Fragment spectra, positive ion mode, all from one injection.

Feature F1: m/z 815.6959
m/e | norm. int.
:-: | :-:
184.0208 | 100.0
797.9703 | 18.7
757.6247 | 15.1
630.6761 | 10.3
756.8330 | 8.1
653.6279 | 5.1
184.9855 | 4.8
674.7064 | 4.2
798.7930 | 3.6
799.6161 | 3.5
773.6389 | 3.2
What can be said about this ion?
Ion formula probably C47H96N2O6P+. Much of the strong signal is not assigned to this ion. It comes off at 84.9 min.

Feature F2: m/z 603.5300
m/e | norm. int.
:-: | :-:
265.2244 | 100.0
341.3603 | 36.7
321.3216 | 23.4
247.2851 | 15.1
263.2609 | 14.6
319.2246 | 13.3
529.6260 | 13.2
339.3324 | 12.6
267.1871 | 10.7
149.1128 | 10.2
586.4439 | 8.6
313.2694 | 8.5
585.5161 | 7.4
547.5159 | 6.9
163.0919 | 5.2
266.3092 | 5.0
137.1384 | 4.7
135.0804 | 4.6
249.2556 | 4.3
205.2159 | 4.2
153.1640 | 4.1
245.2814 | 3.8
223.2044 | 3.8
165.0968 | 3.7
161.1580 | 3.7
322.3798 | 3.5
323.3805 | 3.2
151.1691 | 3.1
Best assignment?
Ion formula probably C39H71O4+. This scan alone may not settle the call. Much of the strong signal is not assigned to this ion. It comes off at 85.0 min.

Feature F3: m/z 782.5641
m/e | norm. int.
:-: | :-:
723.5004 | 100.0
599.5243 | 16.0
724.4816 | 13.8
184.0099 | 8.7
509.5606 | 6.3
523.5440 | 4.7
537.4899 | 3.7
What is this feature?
Ion formula probably C44H81NO8P+. This scan alone may not settle the call. It comes off at 83.9 min.

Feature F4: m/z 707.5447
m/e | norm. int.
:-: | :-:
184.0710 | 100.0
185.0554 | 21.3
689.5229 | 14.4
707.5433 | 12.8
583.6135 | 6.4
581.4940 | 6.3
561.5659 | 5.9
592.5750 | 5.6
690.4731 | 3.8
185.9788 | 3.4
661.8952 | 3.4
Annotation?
Ion formula probably C41H76N2O5P+. Much of the strong signal is not assigned to this ion. It comes off at 85.4 min.

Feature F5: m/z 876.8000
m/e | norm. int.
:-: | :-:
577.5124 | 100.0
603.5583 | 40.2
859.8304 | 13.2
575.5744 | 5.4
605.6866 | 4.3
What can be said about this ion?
Ion formula probably C55H106NO6+. This scan alone may not settle the call. Much of the strong signal is not assigned to this ion. It comes off at 85.1 min.

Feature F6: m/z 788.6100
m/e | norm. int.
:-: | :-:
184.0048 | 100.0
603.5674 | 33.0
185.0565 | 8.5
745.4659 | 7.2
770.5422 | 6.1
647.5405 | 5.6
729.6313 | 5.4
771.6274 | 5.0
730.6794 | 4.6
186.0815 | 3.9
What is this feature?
Ion formula probably C44H87NO8P+. This scan alone may not settle the call. It comes off at 85.9 min.

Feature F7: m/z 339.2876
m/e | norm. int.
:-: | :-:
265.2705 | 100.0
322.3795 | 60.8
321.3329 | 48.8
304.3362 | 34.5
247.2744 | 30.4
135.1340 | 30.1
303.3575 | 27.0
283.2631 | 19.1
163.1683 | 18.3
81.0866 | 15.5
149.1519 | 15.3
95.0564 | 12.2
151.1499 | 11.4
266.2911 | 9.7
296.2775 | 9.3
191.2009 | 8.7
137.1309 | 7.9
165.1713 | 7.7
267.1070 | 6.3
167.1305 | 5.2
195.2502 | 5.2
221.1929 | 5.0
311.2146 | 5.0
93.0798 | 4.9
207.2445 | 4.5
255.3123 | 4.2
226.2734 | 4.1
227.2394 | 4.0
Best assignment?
Composition C21H39O3+; not identified further. This scan alone may not settle the call. Much of the strong signal is not assigned to this ion. It comes off at 84.1 min.

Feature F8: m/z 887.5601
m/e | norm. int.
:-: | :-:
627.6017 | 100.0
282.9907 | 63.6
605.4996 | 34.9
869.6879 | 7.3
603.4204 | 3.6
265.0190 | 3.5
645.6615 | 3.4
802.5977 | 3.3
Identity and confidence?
Ion formula probably C47H84O13P+. This scan alone may not settle the call. It comes off at 84.8 min.

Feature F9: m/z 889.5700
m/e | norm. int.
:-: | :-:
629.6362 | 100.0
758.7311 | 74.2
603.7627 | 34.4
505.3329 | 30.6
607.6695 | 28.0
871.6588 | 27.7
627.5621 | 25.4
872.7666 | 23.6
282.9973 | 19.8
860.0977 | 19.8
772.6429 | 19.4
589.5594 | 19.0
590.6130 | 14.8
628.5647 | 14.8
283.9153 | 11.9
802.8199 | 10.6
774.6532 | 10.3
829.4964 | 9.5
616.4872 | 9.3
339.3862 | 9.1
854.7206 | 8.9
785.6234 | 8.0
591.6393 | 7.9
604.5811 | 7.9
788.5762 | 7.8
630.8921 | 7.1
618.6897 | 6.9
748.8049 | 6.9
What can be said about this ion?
Ion formula probably C47H84O13P+. The selected precursor is its M+2 isotope peak. It comes off at 84.0 min.

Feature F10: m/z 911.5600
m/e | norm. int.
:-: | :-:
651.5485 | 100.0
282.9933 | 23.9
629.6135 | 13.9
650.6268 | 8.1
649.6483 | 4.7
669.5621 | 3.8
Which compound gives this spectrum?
Tentatively the lipid PI 38:3 (C47H85O13P, [M+Na]+). This scan alone may not settle the call. It comes off at 84.0 min.
Peak assignments: m/z 651.5485 C38H76NaO6+

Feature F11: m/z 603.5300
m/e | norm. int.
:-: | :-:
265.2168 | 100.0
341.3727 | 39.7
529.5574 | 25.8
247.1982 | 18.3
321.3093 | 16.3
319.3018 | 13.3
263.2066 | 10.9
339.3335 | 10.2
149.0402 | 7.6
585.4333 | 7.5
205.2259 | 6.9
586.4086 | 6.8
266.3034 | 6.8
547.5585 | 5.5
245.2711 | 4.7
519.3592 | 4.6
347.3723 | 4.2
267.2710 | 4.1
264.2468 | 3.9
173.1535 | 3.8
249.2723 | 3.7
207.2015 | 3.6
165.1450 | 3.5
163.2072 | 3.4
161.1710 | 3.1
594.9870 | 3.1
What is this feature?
Ion formula probably C39H71O4+. This scan alone may not settle the call. It comes off at 83.9 min.

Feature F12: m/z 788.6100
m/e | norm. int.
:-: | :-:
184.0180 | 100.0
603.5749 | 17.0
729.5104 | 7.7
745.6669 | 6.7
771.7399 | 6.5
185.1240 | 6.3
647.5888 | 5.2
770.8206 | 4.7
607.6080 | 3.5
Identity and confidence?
Ion formula probably C44H87NO8P+. This scan alone may not settle the call. Much of the strong signal is not assigned to this ion. It comes off at 84.8 min.

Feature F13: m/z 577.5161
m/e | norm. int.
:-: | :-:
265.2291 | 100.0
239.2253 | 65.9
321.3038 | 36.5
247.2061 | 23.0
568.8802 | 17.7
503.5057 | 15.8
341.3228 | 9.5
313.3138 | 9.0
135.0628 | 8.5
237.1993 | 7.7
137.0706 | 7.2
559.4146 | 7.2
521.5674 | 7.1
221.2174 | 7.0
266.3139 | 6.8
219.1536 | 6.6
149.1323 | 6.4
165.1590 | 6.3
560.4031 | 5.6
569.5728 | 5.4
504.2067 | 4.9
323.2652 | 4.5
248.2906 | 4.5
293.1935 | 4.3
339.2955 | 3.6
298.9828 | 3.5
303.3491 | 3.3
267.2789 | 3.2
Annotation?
Composition C37H69O4+; not identified further. This scan alone may not settle the call. It comes off at 84.1 min.

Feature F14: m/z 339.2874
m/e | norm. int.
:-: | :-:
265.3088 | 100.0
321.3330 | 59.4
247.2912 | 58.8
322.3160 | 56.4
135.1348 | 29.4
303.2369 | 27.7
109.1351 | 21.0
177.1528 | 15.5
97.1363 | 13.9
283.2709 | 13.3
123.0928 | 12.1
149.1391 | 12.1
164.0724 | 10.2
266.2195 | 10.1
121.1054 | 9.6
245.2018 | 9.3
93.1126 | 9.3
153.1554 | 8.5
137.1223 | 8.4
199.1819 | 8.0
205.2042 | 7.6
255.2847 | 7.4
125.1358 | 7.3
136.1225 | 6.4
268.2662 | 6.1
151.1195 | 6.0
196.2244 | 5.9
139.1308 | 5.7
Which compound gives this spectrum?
Composition C21H39O3+; not identified further. This scan alone may not settle the call. Much of the strong signal is not assigned to this ion. It comes off at 85.2 min.

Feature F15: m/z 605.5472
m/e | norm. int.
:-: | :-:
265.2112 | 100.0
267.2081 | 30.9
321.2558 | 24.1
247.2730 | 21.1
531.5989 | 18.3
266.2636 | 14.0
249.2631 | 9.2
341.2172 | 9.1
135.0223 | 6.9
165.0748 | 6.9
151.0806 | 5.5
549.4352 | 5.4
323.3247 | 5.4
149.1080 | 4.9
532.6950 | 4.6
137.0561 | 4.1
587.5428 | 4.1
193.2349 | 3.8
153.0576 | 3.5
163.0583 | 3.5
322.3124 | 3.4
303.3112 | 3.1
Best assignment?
Composition C39H73O4+; not identified further. This scan alone may not settle the call. It comes off at 84.0 min.

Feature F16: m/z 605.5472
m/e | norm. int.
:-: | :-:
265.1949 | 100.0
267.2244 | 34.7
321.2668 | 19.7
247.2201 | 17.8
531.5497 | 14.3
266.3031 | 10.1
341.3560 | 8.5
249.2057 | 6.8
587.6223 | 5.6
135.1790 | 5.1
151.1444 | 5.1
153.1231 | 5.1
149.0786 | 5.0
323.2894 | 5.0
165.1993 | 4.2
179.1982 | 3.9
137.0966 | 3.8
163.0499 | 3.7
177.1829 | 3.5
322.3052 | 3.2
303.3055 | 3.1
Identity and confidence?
Ion formula probably C39H73O4+. It comes off at 85.1 min.
Peak assignments: m/z 249.2057 C13H29O4+ | m/z 265.1949 C20H25+ | m/z 531.5497 C37H71O+ (loss of C2H2O3)

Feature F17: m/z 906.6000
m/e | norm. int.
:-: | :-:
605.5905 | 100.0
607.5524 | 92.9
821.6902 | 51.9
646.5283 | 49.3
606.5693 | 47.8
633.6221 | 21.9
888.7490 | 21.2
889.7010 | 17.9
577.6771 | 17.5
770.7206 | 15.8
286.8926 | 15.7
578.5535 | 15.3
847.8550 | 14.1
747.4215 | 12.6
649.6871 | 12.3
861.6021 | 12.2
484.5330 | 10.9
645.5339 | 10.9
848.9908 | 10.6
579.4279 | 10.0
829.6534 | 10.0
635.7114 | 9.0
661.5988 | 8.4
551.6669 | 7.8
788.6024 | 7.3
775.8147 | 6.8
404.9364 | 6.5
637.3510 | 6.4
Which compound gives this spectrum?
Ion formula probably C47H89NO13P+. Another ion of the same compound would help confirm this. It comes off at 84.7 min.

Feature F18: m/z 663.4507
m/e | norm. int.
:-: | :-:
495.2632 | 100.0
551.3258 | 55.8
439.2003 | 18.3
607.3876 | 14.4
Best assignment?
Likely Tris(2,4-di-tert-butylphenyl)phosphate, CC(C)(C)c1ccc(OP(=O)(Oc2ccc(C(C)(C)C)cc2C(C)(C)C)Oc2ccc(C(C)(C)C)cc2C(C)(C)C)c(C(C)(C)C)c1 or a close isomer (C42H63O4P, [M+H]+). Class: Organic phosphoric acids and derivatives. It comes off at 85.7 min.
Candidates for C42H63O4P [M+H]+, with the chance of each: Tris(2,4-di-tert-butylphenyl)phosphate, CC(C)(C)c1ccc(OP(=O)(Oc2ccc(C(C)(C)C)cc2C(C)(C)C)Oc2ccc(C(C)(C)C)cc2C(C)(C)C)c(C(C)(C)C)c1: 0.43 | tris(3,5-ditert-butylphenyl) phosphate, CC(C)(C)c1cc(OP(=O)(Oc2cc(C(C)(C)C)cc(C(C)(C)C)c2)Oc2cc(C(C)(C)C)cc(C(C)(C)C)c2)cc(C(C)(C)C)c1: 0.04 | something else: 0.53
Peak assignments: m/z 439.2003 C26H32O4P+ | m/z 495.2632 C30H40O4P+ | m/z 551.3258 C34H48O4P+ | m/z 607.3876 C38H56O4P+ (loss of C4H8)

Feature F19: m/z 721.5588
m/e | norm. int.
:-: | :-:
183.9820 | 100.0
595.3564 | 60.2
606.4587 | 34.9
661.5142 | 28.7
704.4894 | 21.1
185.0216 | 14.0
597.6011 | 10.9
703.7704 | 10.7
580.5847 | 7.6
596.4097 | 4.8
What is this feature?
Ion formula probably C42H78N2O5P+. This scan alone may not settle the call. Much of the strong signal is not assigned to this ion. It comes off at 85.5 min.

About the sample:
Organism or sample type: Homo sapiens
Acquired on: LTQ Orbitrap Velos
Preparation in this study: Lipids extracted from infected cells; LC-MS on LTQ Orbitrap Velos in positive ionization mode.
Dose: MOI 5
Method: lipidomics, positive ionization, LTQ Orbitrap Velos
Treatment: icSARS-CoV delta ORF6 mutant infection
Strain: 2B4
Time: 72 h post-infection
Material: cells
Study: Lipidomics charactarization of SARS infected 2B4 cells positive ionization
Keywords: proteomics
MassIVE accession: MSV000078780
